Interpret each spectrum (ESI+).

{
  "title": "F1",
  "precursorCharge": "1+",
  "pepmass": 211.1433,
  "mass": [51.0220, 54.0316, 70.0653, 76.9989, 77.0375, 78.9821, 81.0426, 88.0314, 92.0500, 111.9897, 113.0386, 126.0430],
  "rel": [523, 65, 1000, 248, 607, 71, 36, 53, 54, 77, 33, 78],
  "label": ["C4H3+", "", "C4H8N+", "", "C6H5+", "", "", "", "C6H6N+", "", "", ""]
}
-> C11H19N2O2+; most likely C11H18N2O2 as [M+H]+. No structure assigned. (p = 0.81). RT 1.2 min.

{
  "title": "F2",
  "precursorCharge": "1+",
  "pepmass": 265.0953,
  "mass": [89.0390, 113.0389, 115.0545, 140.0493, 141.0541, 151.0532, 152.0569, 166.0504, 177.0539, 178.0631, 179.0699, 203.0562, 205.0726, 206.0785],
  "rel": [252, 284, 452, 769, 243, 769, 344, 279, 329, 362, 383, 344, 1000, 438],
  "label": ["C7H5+", "C9H5+", "C9H7+", "C10H6N+", "", "C12H7+", "", "", "", "C13H8N+ loss of C3H5NO2", "", "", "", ""]
}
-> C16H13N2O2+; most likely C16H12N2O2 as [M+H]+. No structure assigned. A better scan would help confirm this. (p = 0.86). RT 1.3 min.

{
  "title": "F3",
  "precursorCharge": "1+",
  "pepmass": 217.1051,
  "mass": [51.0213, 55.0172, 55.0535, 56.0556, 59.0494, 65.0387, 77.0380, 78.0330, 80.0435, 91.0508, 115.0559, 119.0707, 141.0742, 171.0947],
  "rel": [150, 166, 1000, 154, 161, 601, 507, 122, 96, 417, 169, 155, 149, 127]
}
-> Neutral losses: C6H10O5 to 55.0535. By mass alone: 65.0387 C5H5+, 59.0494 C3H7O+, 55.0535 C4H7+, 55.0172 C3H3O+. RT 1.3 min.

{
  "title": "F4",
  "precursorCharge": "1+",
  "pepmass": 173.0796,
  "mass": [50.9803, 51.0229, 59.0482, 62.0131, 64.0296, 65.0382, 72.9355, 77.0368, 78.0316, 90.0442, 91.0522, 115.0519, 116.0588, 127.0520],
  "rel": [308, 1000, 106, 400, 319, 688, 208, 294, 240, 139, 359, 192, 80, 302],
  "label": ["", "C4H3+", "C3H7O+", "", "", "C5H5+", "", "C6H5+ loss of C2H8O4", "", "", "", "", "", ""]
}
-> C8H13O4+; most likely C8H12O4 as [M+H]+. No structure assigned. A better scan would help confirm this. (p = 0.82). RT 1.3 min.
Possible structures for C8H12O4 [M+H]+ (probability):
1,4-Cyclohexanedicarboxylic acid, O=C(O)C1CCC(C(=O)O)CC1 0.21
O=C1CC2C(CC(O)C2CO)O1 0.04
O=C1CC2C(O)CC(O)C2CO1 0.03
none of these 0.72

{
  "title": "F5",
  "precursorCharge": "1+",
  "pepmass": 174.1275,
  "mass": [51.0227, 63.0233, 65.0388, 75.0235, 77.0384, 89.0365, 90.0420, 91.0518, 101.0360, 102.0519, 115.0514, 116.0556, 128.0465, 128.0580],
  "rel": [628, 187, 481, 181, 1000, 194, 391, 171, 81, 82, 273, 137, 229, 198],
  "label": ["C4H3+", "C5H3+", "C5H5+", "", "C6H5+ loss of C6H11N", "", "", "", "", "", "", "", "", ""]
}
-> Ion formula C12H16N+; adduct and structure open. A better scan would help confirm this. (p = 0.97). RT 1.3 min.

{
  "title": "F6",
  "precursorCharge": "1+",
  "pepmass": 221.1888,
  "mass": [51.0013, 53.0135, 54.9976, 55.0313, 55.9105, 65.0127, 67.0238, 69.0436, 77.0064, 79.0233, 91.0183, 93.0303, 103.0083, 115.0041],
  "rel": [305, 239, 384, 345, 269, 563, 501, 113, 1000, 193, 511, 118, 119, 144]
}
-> No confident match or formula. RT 1.4 min.

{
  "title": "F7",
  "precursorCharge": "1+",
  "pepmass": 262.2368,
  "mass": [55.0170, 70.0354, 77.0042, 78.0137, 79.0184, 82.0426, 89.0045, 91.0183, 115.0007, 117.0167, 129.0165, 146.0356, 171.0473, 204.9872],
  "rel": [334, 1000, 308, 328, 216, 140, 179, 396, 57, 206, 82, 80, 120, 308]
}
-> Ion formula probably C14H32NO3+. A better scan would help confirm this. Much of the strong signal is not assigned to this ion. RT 1.4 min.

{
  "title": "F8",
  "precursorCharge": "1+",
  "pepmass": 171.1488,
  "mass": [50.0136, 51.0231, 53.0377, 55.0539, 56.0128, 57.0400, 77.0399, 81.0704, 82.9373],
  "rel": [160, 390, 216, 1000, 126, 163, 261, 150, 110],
  "label": ["", "C4H3+", "C4H5+", "C4H7+", "C2H2NO+", "", "C6H5+ loss of C3H14N2O", "C6H9+ loss of C3H10N2O", ""]
}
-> Ion formula probably C9H19N2O+. (p = 0.70). RT 1.5 min.

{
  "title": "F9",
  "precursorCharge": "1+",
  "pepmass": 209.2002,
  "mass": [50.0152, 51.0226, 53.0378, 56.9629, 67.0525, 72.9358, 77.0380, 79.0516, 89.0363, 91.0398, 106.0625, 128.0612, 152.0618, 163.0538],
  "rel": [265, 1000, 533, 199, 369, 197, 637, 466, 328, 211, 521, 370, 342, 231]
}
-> Ion formula C13H25N2+; adduct and structure open. A better scan would help confirm this. Much of the strong signal is not assigned to this ion. RT 1.6 min.

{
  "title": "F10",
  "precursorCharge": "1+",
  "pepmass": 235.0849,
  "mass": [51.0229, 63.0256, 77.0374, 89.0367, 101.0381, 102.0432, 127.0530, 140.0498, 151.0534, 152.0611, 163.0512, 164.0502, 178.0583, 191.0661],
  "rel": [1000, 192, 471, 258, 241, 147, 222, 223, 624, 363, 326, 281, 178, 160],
  "label": ["C4H3+", "", "C6H5+ phenyl", "C7H5+", "C8H5+", "", "C10H7+", "C10H6N+ loss of C5H5NO", "C12H7+ loss of C3H4N2O", "", "", "", "", ""]
}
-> [M+H]+ of C15H10N2O, probably 3-phenyl-1H-[1]benzofuro[3,2-c]pyrazole, c1ccc(-c2n[nH]c3c2oc2ccccc23)cc1. (p = 0.70). RT 1.6 min.
Possible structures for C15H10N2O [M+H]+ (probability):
3-phenyl-1H-[1]benzofuro[3,2-c]pyrazole, c1ccc(-c2n[nH]c3c2oc2ccccc23)cc1 0.70
none of these 0.30

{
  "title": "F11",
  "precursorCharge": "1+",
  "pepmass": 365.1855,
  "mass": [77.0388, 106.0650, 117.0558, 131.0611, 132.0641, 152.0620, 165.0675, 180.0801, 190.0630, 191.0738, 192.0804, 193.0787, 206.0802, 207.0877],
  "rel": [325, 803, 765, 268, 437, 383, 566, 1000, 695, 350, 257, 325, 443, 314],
  "label": ["C6H5+", "C7H8N+", "C5H9O3+", "C8H7N2+", "C5H10NO3+", "", "", "C13H10N+", "C14H8N+", "", "C14H10N+", "", "C11H12NO3+", ""]
}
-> C22H25N2O3+; most likely C22H24N2O3 as [M+H]+. No structure assigned. (p = 0.90). RT 1.6 min.

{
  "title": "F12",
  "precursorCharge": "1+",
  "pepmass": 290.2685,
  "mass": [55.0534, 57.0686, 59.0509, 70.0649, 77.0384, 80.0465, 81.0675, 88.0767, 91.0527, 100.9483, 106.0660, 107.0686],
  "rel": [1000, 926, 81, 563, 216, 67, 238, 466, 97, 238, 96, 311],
  "label": ["C4H7+", "C4H9+", "", "C4H8N+", "C6H5+", "", "", "C4H10NO+", "C7H7+", "", "", "C4H11O3+"]
}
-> C16H36NO3+; most likely C16H35NO3 as [M+H]+. No structure assigned. A better scan would help confirm this. (p = 0.75). RT 1.7 min.
Possible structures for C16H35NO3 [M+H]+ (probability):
2-[decyl-[2-(2-hydroxyethoxy)ethyl]amino]ethanol, CCCCCCCCCCN(CCO)CCOCCO 0.19
2-[2-decoxyethyl(2-hydroxyethyl)amino]ethanol, CCCCCCCCCCOCCN(CCO)CCO 0.10
none of these 0.71

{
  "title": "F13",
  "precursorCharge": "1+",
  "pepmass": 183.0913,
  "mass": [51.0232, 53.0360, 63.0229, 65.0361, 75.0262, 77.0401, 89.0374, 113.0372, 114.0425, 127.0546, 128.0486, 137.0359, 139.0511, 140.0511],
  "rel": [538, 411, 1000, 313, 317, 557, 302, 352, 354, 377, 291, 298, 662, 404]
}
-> Ion formula C12H11N2+; adduct and structure open. A better scan would help confirm this. Much of the strong signal is not assigned to this ion. RT 1.7 min.

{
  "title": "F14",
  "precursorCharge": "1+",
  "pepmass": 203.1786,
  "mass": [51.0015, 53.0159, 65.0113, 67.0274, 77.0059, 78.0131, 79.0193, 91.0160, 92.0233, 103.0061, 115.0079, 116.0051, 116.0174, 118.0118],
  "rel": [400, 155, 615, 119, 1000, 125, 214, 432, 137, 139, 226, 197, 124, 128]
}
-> Ion formula C15H23+; adduct and structure open. A better scan would help confirm this. Much of the strong signal is not assigned to this ion. RT 1.7 min.

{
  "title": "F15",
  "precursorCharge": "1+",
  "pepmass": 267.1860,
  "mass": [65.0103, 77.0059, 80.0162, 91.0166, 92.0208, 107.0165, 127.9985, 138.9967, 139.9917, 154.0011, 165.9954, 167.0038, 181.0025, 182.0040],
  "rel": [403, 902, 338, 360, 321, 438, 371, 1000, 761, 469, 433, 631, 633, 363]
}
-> Ion formula C18H23N2+; adduct and structure open. A better scan would help confirm this. Much of the strong signal is not assigned to this ion. RT 1.8 min.

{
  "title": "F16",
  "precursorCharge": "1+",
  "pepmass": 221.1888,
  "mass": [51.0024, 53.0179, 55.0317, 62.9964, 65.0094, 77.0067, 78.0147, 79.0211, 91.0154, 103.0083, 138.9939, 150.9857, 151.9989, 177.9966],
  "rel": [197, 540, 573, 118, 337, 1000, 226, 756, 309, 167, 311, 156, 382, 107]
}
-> Ion formula probably C15H25O+. Another ion of the same compound would help confirm this. Much of the strong signal is not assigned to this ion. RT 1.8 min.

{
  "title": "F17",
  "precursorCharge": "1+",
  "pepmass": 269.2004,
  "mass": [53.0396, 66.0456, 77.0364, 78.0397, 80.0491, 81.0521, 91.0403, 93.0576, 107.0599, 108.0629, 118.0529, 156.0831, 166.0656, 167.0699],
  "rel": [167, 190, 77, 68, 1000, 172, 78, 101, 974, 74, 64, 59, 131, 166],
  "label": ["C4H5+", "", "", "", "C5H6N+", "", "", "", "C6H7N2+", "", "", "", "", ""]
}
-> [M+H]+ of C18H24N2, probably 6PPD, CC(C)CC(C)Nc1ccc(Nc2ccccc2)cc1. (p = 0.88). RT 1.8 min.
Possible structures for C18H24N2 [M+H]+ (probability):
6PPD, CC(C)CC(C)Nc1ccc(Nc2ccccc2)cc1 0.88
4-N-hexan-2-yl-1-N-phenylbenzene-1,4-diamine, CCCCC(C)Nc1ccc(Nc2ccccc2)cc1 0.04
none of these 0.08

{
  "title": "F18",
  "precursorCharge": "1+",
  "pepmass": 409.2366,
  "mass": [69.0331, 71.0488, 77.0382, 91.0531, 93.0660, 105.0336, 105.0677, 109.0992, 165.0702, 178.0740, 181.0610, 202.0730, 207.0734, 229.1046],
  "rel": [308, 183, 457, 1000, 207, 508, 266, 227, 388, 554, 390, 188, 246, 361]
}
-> Unknown. RT 1.8 min.

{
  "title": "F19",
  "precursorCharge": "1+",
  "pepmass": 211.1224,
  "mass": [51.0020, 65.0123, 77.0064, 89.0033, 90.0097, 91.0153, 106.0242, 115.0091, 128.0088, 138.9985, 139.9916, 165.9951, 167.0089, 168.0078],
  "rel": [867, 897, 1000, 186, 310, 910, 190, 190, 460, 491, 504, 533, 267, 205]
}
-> Ion formula probably C14H15N2+. A better scan would help confirm this. Much of the strong signal is not assigned to this ion. RT 1.9 min.

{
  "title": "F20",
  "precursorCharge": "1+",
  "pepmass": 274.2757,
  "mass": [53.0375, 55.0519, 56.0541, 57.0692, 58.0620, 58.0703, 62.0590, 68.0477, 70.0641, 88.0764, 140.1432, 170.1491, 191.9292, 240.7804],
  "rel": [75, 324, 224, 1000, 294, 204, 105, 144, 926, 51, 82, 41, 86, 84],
  "label": ["C4H5+", "", "", "C4H9+", "", "", "C2H8NO+", "C4H6N+", "C4H8N+", "C4H10NO+", "C9H18N+", "", "", ""]
}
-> [M+H]+ of C16H35NO2; probably Lauryldiethanolamine, CCCCCCCCCCCCN(CCO)CCO or a near isomer. Class: Organonitrogen compounds. (p = 0.80). RT 1.9 min.
Possible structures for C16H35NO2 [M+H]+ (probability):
Lauryldiethanolamine, CCCCCCCCCCCCN(CCO)CCO 0.80
none of these 0.20

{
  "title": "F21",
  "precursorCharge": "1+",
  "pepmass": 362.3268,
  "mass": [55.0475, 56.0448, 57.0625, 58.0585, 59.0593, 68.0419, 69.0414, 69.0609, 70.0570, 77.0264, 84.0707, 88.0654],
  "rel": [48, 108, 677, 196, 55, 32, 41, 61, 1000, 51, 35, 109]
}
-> Ion formula C20H44NO4+; adduct and structure open. A better scan would help confirm this. Much of the strong signal is not assigned to this ion. RT 1.9 min.

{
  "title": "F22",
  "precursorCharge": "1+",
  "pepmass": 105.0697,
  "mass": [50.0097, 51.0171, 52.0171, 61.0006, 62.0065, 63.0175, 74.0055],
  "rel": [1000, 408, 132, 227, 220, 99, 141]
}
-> Ion formula C8H9+; adduct and structure open. Much of the strong signal is not assigned to this ion. RT 2.0 min.

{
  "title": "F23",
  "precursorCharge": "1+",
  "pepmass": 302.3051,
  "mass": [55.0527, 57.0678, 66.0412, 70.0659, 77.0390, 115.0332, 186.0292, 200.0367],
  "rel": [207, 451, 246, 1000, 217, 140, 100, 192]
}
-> Ion formula C18H40NO2+; adduct and structure open. A better scan would help confirm this. RT 2.2 min.

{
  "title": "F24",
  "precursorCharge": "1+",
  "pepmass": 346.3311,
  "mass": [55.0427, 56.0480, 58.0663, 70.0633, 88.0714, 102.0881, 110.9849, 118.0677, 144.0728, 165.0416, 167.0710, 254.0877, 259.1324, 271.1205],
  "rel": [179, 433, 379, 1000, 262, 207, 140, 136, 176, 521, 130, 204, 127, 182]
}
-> Ion formula C20H44NO3+; adduct and structure open. A better scan would help confirm this. RT 2.2 min.

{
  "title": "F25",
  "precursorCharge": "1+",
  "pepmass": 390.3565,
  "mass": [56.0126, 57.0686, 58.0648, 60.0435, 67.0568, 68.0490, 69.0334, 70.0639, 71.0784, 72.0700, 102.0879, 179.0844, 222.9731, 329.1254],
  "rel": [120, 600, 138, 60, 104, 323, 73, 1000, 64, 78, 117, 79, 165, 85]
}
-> By mass alone: 70.0639 C4H8N+, 60.0435 C2H6NO+, 58.0648 C3H8N+, 57.0686 C4H9+, 56.0126 C2H2NO+. Often a marker: 70.0639 (proline immonium); isomers are possible. Tentative formulas, best first: C22H48NO4+, score 0.42. RT 2.2 min.

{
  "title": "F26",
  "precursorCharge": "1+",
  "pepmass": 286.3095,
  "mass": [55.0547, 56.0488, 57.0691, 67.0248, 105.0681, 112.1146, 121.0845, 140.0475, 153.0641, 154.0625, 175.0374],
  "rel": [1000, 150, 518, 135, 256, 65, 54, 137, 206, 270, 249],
  "label": ["C4H7+", "C3H6N+", "C4H9+", "", "", "", "", "", "", "", ""]
}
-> C18H40NO+; most likely C18H39NO as [M+H]+. No structure assigned. (p = 0.74). RT 2.2 min.

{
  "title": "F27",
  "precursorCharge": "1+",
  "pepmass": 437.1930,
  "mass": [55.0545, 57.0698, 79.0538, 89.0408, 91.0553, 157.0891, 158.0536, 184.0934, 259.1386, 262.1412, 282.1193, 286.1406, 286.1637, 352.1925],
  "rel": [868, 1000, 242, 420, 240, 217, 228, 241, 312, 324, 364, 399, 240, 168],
  "label": ["C4H7+", "C4H9+", "C6H7+", "", "C7H7+", "", "", "", "", "", "", "", "", ""]
}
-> Ion formula probably C24H30NaO6+. A better scan would help confirm this. (p = 0.83). RT 2.2 min.
Possible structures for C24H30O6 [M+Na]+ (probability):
Eplerenone, COC(=O)C1CC2=CC(=O)CCC2(C)C23OC2CC2(C)C(CCC24CCC(=O)O4)C13 0.24
none of these 0.76

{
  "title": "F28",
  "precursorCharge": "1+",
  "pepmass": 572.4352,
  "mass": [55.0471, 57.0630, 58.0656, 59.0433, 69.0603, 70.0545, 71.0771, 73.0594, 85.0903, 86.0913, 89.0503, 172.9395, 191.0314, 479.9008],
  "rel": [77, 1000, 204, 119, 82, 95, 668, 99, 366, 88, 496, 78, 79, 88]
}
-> Ion formula C28H62NO10+; adduct and structure open. A better scan would help confirm this. Much of the strong signal is not assigned to this ion. RT 2.3 min.

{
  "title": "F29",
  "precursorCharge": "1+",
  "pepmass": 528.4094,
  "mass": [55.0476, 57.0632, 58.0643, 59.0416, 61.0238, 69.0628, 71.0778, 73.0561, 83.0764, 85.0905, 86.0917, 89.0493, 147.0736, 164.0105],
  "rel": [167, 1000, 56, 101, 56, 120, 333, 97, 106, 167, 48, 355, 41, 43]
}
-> Ion formula probably C26H58NO9+. A better scan would help confirm this. Much of the strong signal is not assigned to this ion. RT 2.3 min.

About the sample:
Organism: Antarctic bacteria
MS platform: Agilent QTOF
Study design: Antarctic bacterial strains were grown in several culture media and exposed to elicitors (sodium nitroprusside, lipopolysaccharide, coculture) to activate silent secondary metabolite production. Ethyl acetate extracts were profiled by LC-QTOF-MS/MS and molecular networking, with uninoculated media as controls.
Treatment: sodium nitroprusside (SNP)
Project: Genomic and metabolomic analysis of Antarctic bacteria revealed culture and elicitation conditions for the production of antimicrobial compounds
